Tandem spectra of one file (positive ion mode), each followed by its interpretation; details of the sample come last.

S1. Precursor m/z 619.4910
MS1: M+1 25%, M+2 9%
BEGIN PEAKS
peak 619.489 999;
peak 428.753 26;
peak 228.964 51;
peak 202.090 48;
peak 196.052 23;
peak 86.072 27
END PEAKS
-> Ion formula C36H68NaO6+; adduct and structure open. This ion alone may not settle the call. It comes off at 22.0 min. Energy setting: 23.

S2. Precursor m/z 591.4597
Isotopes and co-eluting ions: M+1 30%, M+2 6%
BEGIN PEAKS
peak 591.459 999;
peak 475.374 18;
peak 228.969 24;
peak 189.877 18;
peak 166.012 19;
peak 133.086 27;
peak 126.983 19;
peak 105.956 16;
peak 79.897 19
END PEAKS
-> Ion formula C34H64NaO6+; adduct and structure open. This ion alone may not settle the call. It comes off at 22.1 min. Energy setting: 23.

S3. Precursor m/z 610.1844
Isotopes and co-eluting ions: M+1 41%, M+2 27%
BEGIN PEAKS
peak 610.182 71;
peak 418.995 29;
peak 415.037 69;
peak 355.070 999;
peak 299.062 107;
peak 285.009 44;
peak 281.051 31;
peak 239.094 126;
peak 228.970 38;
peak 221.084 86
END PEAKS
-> Likely siloxane background ion. Confidence 0.95. It comes off at 22.0 min. Energy setting: 23.

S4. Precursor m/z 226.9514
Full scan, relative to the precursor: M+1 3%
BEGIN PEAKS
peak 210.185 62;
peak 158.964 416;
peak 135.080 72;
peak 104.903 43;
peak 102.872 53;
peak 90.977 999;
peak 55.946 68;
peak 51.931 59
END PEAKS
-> Likely salt cluster ion: C3HO4F3Na3+. Confidence 0.97. It comes off at 22.1 min. Energy setting: 23.

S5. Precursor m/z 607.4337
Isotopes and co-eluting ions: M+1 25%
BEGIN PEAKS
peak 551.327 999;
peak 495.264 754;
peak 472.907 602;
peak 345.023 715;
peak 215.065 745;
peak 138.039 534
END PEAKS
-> Ion formula C34H64KO6+; adduct and structure open. This ion alone may not settle the call. Some main peaks are unassigned, so the spectrum may be mixed. It comes off at 22.1 min. Energy setting: 23.

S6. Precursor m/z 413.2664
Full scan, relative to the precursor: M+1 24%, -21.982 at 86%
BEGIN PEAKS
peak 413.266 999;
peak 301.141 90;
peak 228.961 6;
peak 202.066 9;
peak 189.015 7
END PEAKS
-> Tentative composition C24H38NaO4+. Confidence 0.54. It comes off at 22.0 min. Energy setting: 23.
Candidates for C24H38O4 [M+Na]+, with the chance of each: Dioctyl Phthalate, CCCCCCCCOC(=O)c1ccccc1C(=O)OCCCCCCCC (30%); other (70%)
Annotated peaks: 189.015 = C8H6NaO4+; 301.141 = C16H22NaO4+; 413.266 = C24H38NaO4+ (precursor)

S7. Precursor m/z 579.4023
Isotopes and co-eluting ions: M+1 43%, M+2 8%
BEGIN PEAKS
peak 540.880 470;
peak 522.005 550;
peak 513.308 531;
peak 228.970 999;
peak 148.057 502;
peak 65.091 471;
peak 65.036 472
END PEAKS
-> Tentative composition C32H60KO6+. This ion alone may not settle the call. It comes off at 22.1 min. Energy setting: 23.

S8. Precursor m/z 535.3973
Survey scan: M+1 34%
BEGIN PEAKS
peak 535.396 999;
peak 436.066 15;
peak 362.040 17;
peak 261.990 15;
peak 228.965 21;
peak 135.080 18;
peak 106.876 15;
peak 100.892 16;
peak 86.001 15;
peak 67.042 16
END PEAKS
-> Tentative composition C30H56NaO6+. This ion alone may not settle the call. It comes off at 22.0 min. Energy setting: 23.

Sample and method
Organism: Homo sapiens
Mass spectrometer: Thermo Orbitrap Exploris 240
Time: 24 hours post infection
Strain: HFF-hTERT fibroblasts
Treatment: HCMV infection (TB40/E-GFP)
Material: cultured fibroblast cells
Sample: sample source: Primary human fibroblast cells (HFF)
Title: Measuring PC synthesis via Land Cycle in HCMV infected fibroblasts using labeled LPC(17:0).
